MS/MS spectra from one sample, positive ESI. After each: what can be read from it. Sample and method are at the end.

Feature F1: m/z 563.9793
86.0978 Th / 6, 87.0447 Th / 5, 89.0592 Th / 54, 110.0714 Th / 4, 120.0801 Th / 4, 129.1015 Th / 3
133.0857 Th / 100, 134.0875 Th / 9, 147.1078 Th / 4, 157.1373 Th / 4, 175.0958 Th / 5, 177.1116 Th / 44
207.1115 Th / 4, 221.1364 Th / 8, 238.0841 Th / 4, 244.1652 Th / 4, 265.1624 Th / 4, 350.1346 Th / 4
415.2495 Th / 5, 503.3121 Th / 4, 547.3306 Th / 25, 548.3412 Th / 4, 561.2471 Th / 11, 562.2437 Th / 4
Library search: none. No confident formula. Fragments with one fitting formula: 133.0857 C6H13O3+, 89.0592 C4H9O2+. Often a marker: 133.0857 (polyethylene glycol unit), 89.0592 (polyethylene glycol unit); isomers are possible. RT = 199 s

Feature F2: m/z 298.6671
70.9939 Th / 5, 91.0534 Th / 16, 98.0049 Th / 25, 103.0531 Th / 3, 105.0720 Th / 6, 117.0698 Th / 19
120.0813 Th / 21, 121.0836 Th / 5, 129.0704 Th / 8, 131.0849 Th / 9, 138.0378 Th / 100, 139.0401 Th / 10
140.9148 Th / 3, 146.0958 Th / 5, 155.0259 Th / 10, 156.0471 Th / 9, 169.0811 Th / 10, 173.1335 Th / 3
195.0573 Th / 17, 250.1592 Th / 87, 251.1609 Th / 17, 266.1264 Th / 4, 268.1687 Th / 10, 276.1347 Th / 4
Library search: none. No confident formula. Fragments with one fitting formula: 91.0534 C7H7+. Often a marker: 91.0534 (benzyl or tropylium); isomers are possible. RT = 264 s

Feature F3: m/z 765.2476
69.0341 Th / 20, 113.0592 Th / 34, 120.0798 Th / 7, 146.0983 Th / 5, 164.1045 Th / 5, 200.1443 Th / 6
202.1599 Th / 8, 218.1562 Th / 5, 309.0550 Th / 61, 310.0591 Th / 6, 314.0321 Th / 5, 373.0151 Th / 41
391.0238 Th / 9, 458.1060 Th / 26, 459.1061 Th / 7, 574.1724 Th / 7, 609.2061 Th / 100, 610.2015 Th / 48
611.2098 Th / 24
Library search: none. No confident formula. Fragments with one fitting formula: 120.0798 C8H10N+, 69.0341 C4H5O+. RT = 283 s

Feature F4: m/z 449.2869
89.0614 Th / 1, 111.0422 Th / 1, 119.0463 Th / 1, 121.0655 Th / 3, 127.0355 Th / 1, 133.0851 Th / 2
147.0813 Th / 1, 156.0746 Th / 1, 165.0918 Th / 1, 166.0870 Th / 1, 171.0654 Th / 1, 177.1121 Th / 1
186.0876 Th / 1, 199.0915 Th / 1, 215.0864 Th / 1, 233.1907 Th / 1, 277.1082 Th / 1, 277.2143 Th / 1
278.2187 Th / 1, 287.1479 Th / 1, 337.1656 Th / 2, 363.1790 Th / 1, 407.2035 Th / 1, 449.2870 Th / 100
[M+Na]+ of C24H42O6; best candidate, uncertain: CC(C)(C)CC(C)(C)c1ccc(OCCOCCOCCOCCOCCO)cc1. Likely class: Benzene and substituted derivatives. This ion alone may not settle the call. RT = 394 s.
Fragment ions: 449.2870: precursor; 287.1479: C14H23O6+; 171.0654: C8H11O4+; 127.0355: C4H8NaO3+; 121.0655: C8H9O+; 119.0463: C6H8NaO+; 111.0422: C4H8NaO2+

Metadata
Species: Homo sapiens
Instrument: maXis
Preparation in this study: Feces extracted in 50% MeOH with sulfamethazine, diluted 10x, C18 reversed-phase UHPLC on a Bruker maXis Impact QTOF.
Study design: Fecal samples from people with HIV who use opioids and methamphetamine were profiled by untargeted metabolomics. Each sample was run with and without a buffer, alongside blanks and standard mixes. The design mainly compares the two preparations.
Extract: 50% methanol
Treatment: with buffer
Material: feces
Clinical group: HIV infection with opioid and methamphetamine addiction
Method: C18 RP-UHPLC, Bruker maXis Impact
Dataset: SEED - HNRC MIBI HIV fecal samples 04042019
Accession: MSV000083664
